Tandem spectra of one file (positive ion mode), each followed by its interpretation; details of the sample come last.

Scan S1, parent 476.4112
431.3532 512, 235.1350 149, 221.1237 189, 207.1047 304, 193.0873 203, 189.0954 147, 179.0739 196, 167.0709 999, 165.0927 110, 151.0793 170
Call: Ion formula probably C30H54NO3+. This scan alone may not settle the call. Retention 11.0 min.
Peak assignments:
- 431.3532: C28H47O3+
- 235.1350: C14H19O3+
- 193.0873: C11H13O3+
- 167.0709: C9H11O3+
- 165.0927: C10H13O2+

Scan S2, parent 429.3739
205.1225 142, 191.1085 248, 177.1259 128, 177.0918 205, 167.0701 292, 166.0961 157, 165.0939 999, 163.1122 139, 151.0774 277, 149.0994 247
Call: Composition C29H49O2+; not identified further. This scan alone may not settle the call. Much of the strong signal is not assigned to this ion. Retention 11.0 min.

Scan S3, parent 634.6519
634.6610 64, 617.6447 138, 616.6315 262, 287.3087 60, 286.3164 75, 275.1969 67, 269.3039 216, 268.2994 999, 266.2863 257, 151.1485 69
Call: Ion formula probably C42H84NO2+. Retention 11.1 min.
Peak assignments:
- 268.2994: C18H38N+
- 266.2863: C18H36N+
- 151.1485: C11H19+

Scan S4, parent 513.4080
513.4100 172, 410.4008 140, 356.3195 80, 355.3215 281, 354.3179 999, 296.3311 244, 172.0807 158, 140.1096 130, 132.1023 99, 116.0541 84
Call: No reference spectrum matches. Formula candidates: C29H57N2O3S+ (84% of fragment height); C32H53N2O3+ (74% of fragment height). Retention 11.0 min.

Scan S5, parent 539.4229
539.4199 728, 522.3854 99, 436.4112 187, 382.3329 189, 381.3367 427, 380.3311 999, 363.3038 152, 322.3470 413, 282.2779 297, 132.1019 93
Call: Ion formula probably C31H59N2O3S+. Retention 11.1 min.
Peak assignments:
- 539.4199: precursor
- 380.3311: C24H46NS+
- 322.3470: C22H44N+
- 282.2779: C18H36NO+
- 132.1019: C6H14NO2+

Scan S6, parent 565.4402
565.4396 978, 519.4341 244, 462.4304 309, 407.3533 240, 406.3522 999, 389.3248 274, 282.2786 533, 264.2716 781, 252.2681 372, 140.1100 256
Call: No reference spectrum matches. Formula candidates: C36H57N2O3+ (83% of fragment height). Neutral losses: CH2O2 to 519.4341. Retention 11.1 min.

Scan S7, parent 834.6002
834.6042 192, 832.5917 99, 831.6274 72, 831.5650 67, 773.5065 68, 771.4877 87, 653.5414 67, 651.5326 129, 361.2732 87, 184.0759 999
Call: Likely formula C48H84NO8P ([M+H]+, ion C48H85NO8P+). Retention 11.0 min.
Peak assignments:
- 834.6042: precursor
- 361.2732: C23H37O3+

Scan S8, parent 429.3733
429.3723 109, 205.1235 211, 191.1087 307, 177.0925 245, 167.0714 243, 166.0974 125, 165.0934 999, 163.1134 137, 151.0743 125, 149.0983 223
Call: Ion formula probably C29H49O2+. Much of the strong signal is not assigned to this ion. Retention 11.0 min.

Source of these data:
Source: Homo sapiens
Mass spectrometer: maXis
Preparation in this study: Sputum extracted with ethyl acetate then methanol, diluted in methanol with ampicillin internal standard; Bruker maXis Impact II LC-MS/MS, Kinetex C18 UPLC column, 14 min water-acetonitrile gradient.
Material: sputum
Method: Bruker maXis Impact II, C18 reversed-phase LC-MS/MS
Extract: ethyl acetate and methanol
Clinical group: cystic fibrosis
Data set: Longitudinal CF Sputum Samples
